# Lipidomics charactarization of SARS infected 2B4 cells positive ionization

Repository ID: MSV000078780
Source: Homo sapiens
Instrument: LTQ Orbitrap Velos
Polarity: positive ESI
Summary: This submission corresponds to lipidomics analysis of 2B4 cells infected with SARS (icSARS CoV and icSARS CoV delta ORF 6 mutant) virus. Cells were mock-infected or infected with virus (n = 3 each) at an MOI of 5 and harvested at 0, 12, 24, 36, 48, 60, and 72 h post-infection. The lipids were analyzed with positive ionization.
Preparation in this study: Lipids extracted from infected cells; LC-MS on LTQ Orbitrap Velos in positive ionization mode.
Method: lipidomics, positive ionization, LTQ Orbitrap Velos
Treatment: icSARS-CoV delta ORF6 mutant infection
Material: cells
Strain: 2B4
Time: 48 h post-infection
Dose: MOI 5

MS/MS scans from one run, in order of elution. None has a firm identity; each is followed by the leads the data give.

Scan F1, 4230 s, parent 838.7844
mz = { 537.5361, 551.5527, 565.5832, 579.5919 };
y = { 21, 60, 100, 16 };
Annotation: Ion formula probably C52H104NO6+. This scan alone may not settle the call.

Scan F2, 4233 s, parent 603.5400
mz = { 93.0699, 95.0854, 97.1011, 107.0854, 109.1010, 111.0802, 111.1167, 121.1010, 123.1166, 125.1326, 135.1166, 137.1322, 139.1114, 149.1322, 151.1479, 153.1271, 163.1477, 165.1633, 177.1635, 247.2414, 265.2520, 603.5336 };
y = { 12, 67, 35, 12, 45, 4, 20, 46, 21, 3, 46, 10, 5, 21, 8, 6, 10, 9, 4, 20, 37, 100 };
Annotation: Ranked ion formulas (unconfirmed): C33H71N4O5+ (100% of fragment height). Small ions: 165.1633 C12H21+, 163.1477 C12H19+, 153.1271 C10H17O+, 151.1479 C11H19+, 149.1322 C11H17+, 137.1322 C10H17+, 135.1166 C10H15+, 123.1166 C9H15+, 121.1010 C9H13+, 111.1167 C8H15+, 109.1010 C8H13+, 107.0854 C8H11+, 97.1011 C7H13+, 95.0854 C7H11+, 93.0699 C7H9+.

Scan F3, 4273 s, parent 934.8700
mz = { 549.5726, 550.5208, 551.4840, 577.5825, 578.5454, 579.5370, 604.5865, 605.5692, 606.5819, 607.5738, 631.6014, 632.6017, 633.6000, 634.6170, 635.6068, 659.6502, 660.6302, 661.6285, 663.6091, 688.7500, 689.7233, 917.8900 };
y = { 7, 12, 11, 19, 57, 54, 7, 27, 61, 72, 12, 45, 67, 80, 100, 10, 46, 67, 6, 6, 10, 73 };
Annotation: Ion formula probably C59H114NO6+. The selected precursor is its M+2 isotope peak.

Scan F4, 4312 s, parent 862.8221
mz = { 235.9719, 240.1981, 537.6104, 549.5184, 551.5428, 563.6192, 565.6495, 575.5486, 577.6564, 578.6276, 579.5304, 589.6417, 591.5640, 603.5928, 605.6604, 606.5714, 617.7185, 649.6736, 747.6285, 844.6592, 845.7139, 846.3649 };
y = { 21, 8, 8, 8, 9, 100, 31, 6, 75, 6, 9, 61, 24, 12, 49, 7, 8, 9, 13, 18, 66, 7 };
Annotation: Ion formula probably C55H108NO5+. This scan alone may not settle the call.

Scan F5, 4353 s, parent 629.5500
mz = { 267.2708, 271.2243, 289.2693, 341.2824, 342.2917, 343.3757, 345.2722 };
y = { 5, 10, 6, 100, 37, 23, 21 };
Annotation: Ion formula probably C41H73O4+. Confidence 0.80.
Peaks: 342.2917 = C24H38O+•; 341.2824 = C24H37O+

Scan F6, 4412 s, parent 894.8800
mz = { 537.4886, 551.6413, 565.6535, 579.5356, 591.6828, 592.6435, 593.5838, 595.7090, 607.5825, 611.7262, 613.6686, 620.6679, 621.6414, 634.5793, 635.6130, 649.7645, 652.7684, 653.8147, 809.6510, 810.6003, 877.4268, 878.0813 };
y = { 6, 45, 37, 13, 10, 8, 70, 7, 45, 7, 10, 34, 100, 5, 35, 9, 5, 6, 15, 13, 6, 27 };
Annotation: Ion formula probably C57H116NO5+.

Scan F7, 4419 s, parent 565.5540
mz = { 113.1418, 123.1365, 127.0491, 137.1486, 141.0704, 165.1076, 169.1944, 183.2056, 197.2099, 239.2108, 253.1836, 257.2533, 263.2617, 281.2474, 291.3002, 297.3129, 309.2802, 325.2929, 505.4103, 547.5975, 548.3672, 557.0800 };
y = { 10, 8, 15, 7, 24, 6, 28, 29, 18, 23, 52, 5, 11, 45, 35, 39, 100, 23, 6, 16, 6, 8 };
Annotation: Small ions: 169.1944 C12H25+, 141.0704 C11H9+.

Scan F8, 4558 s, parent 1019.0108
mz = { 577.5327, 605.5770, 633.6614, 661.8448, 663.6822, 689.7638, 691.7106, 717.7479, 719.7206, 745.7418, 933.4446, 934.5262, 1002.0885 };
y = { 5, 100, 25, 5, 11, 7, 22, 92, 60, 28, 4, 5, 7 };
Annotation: Ion formula probably C66H132NO5+. This scan alone may not settle the call.
